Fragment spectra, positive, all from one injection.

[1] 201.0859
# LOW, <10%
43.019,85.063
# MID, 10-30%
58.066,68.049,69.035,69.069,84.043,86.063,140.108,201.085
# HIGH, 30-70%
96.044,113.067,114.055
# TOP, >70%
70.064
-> Likely formula C8H12N2O4 ([M+H]+, ion C8H13N2O4+). Observed at 307 s.
Candidates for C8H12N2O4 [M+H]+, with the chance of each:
- Dihydroclavaminic acid, NCCC1OC2CC(=O)N2C1C(=O)O, p=29%
- NC(CC1CN2C(=O)CC2O1)C(=O)O, p=6%
- something else, p=65%
Fragment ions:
- 58.066 C3H8N+
- 68.049 C4H6N+
- 69.069 C5H9+
- 70.064 C4H8N+
- 84.043 C4H6NO+
- 85.063 C5H9O+
- 96.044 C5H6NO+
- 114.055 C5H8NO2+ (C3H5NO2 lost)
- 201.085 C8H13N2O4+ (precursor)

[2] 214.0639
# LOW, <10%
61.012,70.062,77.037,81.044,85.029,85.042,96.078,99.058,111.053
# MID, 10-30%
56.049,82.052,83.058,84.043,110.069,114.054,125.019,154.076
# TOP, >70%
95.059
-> Fragments with one fitting formula: 56.049 C3H6N+. Ranked ion formulas (unconfirmed): C8H12N3O2S+ (score 0.17, explains 55%). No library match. Observed at 307 s.

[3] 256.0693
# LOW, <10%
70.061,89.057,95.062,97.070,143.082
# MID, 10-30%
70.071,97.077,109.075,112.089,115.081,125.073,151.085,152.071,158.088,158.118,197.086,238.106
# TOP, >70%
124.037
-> Fragments with one fitting formula: 97.077 C5H9N2+, 95.062 C5H7N2+. Formula: undetermined. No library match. Observed at 307 s.

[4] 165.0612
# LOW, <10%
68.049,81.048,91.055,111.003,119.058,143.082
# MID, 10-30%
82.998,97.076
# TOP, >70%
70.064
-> Fragments with one fitting formula: 70.064 C4H8N+. Possible markers: 70.064 (proline immonium). Ranked ion formulas (unconfirmed): C6H8F3N2+ (score 0.09, explains 52%). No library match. Observed at 308 s.

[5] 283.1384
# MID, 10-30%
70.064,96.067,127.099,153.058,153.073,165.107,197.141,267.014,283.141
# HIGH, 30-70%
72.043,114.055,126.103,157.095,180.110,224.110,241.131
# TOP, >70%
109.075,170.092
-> Likely formula C12H18N4O4 ([M+H]+, ion C12H19N4O4+). Observed at 308 s.
Candidates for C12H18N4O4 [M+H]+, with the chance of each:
- CC(=O)NCCC(=O)NC(Cc1cncn1C)C(=O)O (in silico), p=18%
- something else, p=82%
Fragment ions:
- 70.064 C4H8N+
- 72.043 C3H6NO+
- 109.075 C6H9N2+
- 114.055 C5H8NO2+
- 126.103 C6H12N3+
- 170.092 C7H12N3O2+
- 241.131 C10H17N4O3+ (C2H2O lost)
- 283.141 C12H19N4O4+ (precursor)

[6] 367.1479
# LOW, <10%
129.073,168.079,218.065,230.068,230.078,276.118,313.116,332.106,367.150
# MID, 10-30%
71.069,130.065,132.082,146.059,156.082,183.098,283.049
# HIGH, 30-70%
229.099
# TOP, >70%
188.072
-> Best ion formula, uncertain: C17H23N2O7+. Observed at 308 s.
Fragment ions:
- 130.065 C9H8N+
- 132.082 C9H10N+
- 146.059 C9H8NO+
- 168.079 C12H10N+
- 183.098 C5H15N2O5+
- 188.072 C11H10NO2+
- 230.078 C13H12NO3+
- 313.116 C17H17N2O4+ (3 H2O lost)
- 367.150 C17H23N2O7+ (precursor)

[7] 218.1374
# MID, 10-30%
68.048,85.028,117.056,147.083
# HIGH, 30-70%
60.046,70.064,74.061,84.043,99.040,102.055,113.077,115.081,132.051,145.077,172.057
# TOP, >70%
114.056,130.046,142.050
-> Best ion formula, uncertain: C10H20NO4+. Observed at 308 s.
Fragment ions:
- 60.046 C2H6NO+
- 68.048 C4H6N+
- 70.064 C4H8N+
- 74.061 C3H8NO+
- 84.043 C4H6NO+
- 85.028 C4H5O2+
- 102.055 C4H8NO2+
- 114.056 C5H8NO2+

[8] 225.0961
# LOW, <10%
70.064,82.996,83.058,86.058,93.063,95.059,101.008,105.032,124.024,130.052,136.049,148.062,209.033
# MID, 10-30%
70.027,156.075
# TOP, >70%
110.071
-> Ranked ion formulas (unconfirmed): C9H13N4O3+ (score 0.56, explains 80%). Top candidate: [M+H]+ of C9H12N4O3. Under C9H13N4O3+: fragments: 156.075 C6H10N3O2+, 110.071 C5H8N3+. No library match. Observed at 308 s.

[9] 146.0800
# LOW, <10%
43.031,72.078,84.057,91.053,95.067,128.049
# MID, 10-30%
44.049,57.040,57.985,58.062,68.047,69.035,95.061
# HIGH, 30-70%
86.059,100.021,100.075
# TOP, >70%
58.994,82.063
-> Likely formula C6H11NO3 ([M+H]+, ion C6H12NO3+). Observed at 309 s.

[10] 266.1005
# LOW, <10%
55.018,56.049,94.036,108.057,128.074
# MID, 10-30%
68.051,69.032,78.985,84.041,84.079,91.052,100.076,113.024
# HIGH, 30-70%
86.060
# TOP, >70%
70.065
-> Fragments with one fitting formula: 113.024 C5H5O3+, 86.060 C4H8NO+, 84.079 C5H10N+, 70.065 C4H8N+, 68.051 C4H6N+, 56.049 C3H6N+. Possible markers: 84.079 (lysine or pipecolate immonium), 70.065 (proline immonium). Formula: undetermined. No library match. Observed at 309 s.

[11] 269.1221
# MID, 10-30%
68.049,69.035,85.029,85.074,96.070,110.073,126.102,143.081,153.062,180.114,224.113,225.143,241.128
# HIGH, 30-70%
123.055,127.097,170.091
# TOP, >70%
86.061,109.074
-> Likely formula C11H16N4O4 ([M+H]+, ion C11H17N4O4+). Observed at 310 s.
Candidates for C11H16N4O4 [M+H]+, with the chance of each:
- Cn1cncc1CC(NC(=O)CCNC=O)C(=O)O (in silico), p=11%
- Hydroxyprolyl-Histidine, O=C(O)C(Cc1cnc[nH]1)NC(=O)C1CC(O)CN1, p=5%
- something else, p=84%
Fragment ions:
- 68.049 C4H6N+
- 85.029 C4H5O2+
- 86.061 C4H8NO+
- 109.074 C6H9N2+
- 123.055 C6H7N2O+
- 126.102 C6H12N3+
- 127.097 C5H11N4+
- 143.081 C6H11N2O2+
- 170.091 C7H12N3O2+ (C4H5NO2 lost)
- 180.114 C9H14N3O+ (C2H3NO3 lost)
- 241.128 C10H17N4O3+ (CO lost)

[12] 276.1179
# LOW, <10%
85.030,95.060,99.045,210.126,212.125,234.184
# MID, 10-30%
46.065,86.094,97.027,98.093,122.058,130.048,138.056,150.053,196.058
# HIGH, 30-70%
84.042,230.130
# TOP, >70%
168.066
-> Fragments with one fitting formula: 85.030 C4H5O2+, 46.065 C2H8N+. Formula: undetermined. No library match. Observed at 311 s.

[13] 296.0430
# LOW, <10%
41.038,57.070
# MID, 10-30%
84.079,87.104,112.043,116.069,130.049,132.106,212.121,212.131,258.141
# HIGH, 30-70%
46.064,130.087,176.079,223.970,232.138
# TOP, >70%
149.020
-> Fragments with one fitting formula: 116.069 C5H10NO2+, 84.079 C5H10N+, 57.070 C4H9+, 46.064 C2H8N+. Possible markers: 84.079 (lysine or pipecolate immonium). Formula: undetermined. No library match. Observed at 311 s.

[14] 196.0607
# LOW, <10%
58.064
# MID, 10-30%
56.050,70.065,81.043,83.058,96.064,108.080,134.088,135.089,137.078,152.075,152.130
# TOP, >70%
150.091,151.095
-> Fragments with one fitting formula: 70.065 C4H8N+, 58.064 C3H8N+, 56.050 C3H6N+. Possible markers: 70.065 (proline immonium). Formula: undetermined. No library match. Observed at 311 s.

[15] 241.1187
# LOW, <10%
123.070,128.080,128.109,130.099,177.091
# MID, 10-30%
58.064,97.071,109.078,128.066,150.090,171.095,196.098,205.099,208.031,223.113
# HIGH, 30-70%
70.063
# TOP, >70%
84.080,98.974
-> Mass differences fit 2 H2O to 205.099, CH3NO to 196.098, C5H8O4 to 109.078. Fragments with one fitting formula: 84.080 C5H10N+, 70.063 C4H8N+, 58.064 C3H8N+. Possible markers: 84.080 (lysine or pipecolate immonium), 70.063 (proline immonium). Formula: undetermined. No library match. Observed at 311 s.

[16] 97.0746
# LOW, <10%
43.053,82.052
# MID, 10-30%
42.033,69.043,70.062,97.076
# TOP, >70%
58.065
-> Likely formula C5H8N2 ([M+H]+, ion C5H9N2+). Observed at 312 s.
Fragment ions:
- 42.033 C2H4N+ (C3H5N lost)
- 58.065 C3H8N+ (C2HN lost)
- 69.043 C3H5N2+ (C2H4 lost)
- 97.076 C5H9N2+ (precursor)

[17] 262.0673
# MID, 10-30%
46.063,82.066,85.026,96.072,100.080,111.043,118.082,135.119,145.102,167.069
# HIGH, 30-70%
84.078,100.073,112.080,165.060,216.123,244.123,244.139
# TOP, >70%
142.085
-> Best ion formula, uncertain: C8H17KNO6+. Another ion of the same compound would help confirm this. Much of the strong signal is not assigned to this ion. Observed at 312 s.

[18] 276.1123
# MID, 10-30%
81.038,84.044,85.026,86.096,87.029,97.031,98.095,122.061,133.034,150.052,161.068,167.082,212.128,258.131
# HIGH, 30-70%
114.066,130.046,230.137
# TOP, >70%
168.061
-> Fragments with one fitting formula: 98.095 C6H12N+, 86.096 C5H12N+. Formula: undetermined. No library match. Observed at 312 s.

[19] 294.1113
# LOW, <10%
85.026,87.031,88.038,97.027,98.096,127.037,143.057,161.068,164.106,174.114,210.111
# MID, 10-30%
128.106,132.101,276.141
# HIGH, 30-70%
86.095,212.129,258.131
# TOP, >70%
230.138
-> Fragments with one fitting formula: 98.096 C6H12N+, 88.038 C3H6NO2+, 86.095 C5H12N+. Possible markers: 86.095 (leucine or isoleucine immonium). Formula: undetermined. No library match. Observed at 313 s.

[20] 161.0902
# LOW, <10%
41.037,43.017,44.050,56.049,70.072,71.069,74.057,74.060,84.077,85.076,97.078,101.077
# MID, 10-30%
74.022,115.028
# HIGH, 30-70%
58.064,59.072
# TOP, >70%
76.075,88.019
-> Ranked ion formulas (unconfirmed): C6H13N2O3+ (score 0.76, explains 74%). Top candidate: [M+H]+ of C6H12N2O3. Under C6H13N2O3+: assigned ions: 85.076 C4H9N2+, 76.075 C3H10NO+, 74.022 C2H4NO2+, 58.064 C3H8N+, 56.049 C3H6N+, 44.050 C2H6N+, 43.017 C2H3O+, 41.037 C3H5+. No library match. Observed at 313 s.

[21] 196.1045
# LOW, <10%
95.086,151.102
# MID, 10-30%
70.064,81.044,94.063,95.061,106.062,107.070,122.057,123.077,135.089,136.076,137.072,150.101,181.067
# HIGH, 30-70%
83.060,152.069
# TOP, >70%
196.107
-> Mass differences fit CH2O2 to 150.101. Fragments with one fitting formula: 70.064 C4H8N+. Possible markers: 70.064 (proline immonium). Formula: undetermined. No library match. Observed at 313 s.

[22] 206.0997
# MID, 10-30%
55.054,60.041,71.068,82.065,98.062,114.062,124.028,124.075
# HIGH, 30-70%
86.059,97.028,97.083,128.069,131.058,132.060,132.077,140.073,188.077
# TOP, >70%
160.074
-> Best ion formula, uncertain: C8H16NO5+. Observed at 313 s.
Candidates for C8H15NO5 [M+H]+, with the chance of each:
- 2-(Acetylamino)-2,6-Dideoxy-Alpha-Galactopyranose, CC(=O)NC1C(O)OC(C)C(O)C1O, p=25%
- 4-acetamido-4,6-dideoxy-galactose, CC(=O)NC1C(C)OC(O)C(O)C1O, p=8%
- something else, p=67%
Fragment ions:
- 55.054 C4H7+
- 82.065 C5H8N+
- 86.059 C4H8NO+
- 97.028 C5H5O2+
- 124.075 C7H10NO+ (CH6O4 lost)
- 128.069 C6H10NO2+ (C2H6O3 lost)

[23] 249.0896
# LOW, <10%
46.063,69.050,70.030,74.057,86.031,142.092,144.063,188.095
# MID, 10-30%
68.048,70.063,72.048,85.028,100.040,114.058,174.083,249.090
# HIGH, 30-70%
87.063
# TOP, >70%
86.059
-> Fragments with one fitting formula: 100.040 C4H6NO2+, 86.059 C4H8NO+, 70.030 C3H4NO+, 46.063 C2H8N+. Formula: undetermined. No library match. Observed at 314 s.

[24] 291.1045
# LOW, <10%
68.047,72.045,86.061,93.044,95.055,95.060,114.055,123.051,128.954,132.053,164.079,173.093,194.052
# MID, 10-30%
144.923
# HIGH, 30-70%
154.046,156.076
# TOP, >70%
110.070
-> Tentatively N-Acetyl-L-carnosine, CC(=O)NCCC(=O)NC(Cc1cnc[nH]1)C(=O)O (C11H16N4O4, [M+Na]+). Observed at 315 s.
Candidates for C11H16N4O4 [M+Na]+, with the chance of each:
- N-Acetyl-L-carnosine, CC(=O)NCCC(=O)NC(Cc1cnc[nH]1)C(=O)O, p=61%
- something else, p=39%
Fragment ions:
- 72.045 C3H6NO+
- 93.044 C5H5N2+
- 114.055 C5H8NO2+
- 154.046 C5H9NNaO3+
- 156.076 C6H10N3O2+
- 194.052 C6H9N3NaO3+ (C5H7NO lost)

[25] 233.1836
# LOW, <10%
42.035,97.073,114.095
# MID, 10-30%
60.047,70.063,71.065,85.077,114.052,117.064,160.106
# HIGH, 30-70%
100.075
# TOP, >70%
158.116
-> Fragments with one fitting formula: 117.064 C4H9N2O2+, 70.063 C4H8N+. Possible markers: 70.063 (proline immonium). Ranked ion formulas (unconfirmed): C11H25N2O3+ (score 0.24, explains 60%). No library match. Observed at 315 s.

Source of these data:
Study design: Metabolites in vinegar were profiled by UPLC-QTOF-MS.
Preparation in this study: UPLC-QTOF-MS of vinegar, positive mode.
Method: positive mode UPLC-QTOF
Run type: pooled QC
Dataset: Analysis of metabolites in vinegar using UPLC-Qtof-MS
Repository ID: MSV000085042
